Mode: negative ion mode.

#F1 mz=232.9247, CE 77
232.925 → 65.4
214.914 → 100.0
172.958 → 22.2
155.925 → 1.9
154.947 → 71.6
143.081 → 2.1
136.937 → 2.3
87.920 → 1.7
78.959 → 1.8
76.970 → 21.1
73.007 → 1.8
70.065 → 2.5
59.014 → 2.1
Likely inorganic or metal-containing ion. Confidence 0.80. The spectrum may be mixed. Retention 10.6 min.

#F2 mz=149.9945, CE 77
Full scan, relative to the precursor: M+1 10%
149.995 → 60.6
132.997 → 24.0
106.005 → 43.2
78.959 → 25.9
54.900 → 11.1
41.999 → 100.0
Ion C5N3O3-, likely [M-H]- of C5HN3O3; structure open. Retention 10.6 min.

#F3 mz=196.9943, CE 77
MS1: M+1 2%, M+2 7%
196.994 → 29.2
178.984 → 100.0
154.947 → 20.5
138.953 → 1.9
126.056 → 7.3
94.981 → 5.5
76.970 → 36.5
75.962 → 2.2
Likely inorganic or metal-containing ion. Confidence 0.80. Retention 10.6 min.

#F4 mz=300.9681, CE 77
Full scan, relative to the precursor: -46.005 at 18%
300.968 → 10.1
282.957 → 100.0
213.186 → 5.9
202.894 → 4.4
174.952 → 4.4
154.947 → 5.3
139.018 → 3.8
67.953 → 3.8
Likely inorganic or metal-containing ion. This scan alone may not settle the call. Confidence 0.78. Retention 10.6 min.

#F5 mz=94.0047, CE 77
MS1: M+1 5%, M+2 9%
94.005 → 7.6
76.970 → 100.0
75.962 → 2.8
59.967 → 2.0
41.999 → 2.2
Likely inorganic or metal-containing ion. Confidence 0.80. Retention 10.6 min.

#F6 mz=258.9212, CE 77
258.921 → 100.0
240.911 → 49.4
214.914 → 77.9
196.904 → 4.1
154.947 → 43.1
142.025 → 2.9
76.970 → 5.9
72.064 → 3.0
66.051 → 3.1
Likely inorganic or metal-containing ion. Confidence 0.80. Retention 10.6 min.

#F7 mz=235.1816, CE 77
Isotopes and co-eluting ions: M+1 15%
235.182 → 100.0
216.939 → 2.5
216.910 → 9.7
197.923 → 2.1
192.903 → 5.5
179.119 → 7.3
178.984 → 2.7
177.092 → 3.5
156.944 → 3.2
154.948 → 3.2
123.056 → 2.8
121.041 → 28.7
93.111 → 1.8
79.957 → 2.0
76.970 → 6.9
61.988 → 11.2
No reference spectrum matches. Formula: undetermined. Losses from the precursor: C4H8 to 179.119. Fragments with one fitting formula: 123.056 C6H7N2O-. Retention 10.6 min.

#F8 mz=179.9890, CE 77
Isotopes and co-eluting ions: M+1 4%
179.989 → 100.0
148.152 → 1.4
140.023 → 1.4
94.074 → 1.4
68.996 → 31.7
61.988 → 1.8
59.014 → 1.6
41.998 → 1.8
Ion C3F6NO-, likely [M-H]- of C3HF6NO; structure open. Confidence 0.79. Retention 10.6 min.
Candidates for C3HF6NO [M-H]-, with the chance of each: N-(1,1,1,3,3,3-hexafluoropropan-2-ylidene)hydroxylamine, ON=C(C(F)(F)F)C(F)(F)F (0.29) | 2,2,2-trifluoro-N-(trifluoromethyl)acetamide, O=C(NC(F)(F)F)C(F)(F)F (0.28) | other (0.43)

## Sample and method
Species: Mus musculus
MS platform: Thermo orbitrap exploris 240
Material: differentiated brown adipocytes
Treatment: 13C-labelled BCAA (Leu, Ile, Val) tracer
Genotype: control (empty vector)
Time: 2 h
Sample: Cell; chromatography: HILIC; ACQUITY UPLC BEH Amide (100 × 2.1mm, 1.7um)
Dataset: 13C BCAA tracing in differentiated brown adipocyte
